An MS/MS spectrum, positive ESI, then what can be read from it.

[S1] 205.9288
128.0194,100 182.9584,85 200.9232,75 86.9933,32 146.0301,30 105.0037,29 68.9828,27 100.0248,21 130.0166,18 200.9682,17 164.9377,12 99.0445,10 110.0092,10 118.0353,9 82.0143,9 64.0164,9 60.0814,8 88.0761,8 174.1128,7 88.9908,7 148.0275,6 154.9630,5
Formula: undetermined. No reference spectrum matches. tR 43 s.

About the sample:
Source given for the study: environmental samples
Mass spectrometer: Q Exactive
Preparation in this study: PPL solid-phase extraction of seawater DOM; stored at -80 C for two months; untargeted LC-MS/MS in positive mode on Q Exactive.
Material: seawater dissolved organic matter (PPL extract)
Method: LC-MS/MS positive mode, Q Exactive
Setting: shipboard incubation experiment
Title: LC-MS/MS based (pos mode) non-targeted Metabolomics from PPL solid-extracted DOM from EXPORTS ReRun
Keywords: dom, EXPORTS, Marine Metabolomics
MassIVE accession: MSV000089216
